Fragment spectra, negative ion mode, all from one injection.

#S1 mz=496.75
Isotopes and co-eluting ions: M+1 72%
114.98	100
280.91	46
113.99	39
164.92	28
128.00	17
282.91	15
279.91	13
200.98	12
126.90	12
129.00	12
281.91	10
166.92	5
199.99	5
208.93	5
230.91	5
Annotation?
Reads as inorganic or metal-containing ion. This scan alone may not settle the call. Retention 5.2 min.

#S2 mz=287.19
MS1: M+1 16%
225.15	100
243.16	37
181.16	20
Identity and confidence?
Likely formula C15H28O5 ([M-H]-, ion C15H27O5-). This scan alone may not settle the call. Retention 5.2 min.
Ranked candidates for C15H28O5 [M-H]-: 13-(2-hydroxyethoxy)-13-oxotridecanoic acid, O=C(O)CCCCCCCCCCCC(=O)OCCO (in silico), p=0.21 | none of these, p=0.79

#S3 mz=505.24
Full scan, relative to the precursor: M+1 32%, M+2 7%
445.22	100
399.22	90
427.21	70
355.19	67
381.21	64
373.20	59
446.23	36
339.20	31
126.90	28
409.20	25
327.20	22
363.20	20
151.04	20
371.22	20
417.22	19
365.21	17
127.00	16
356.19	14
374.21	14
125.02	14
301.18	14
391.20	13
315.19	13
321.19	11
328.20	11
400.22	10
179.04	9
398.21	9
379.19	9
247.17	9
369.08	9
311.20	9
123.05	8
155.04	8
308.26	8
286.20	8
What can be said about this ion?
Composition C27H37O9-; not identified further. Another ion of the same compound would help confirm this. Retention 7.1 min.

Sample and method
Organism or sample type: Asparagopsis taxiformis
Mass spectrometer: Bruker timsTOF
Sample metadata: material: gametophyte thalli; sampling year: 2022; time: Spring; temp: 18
Study: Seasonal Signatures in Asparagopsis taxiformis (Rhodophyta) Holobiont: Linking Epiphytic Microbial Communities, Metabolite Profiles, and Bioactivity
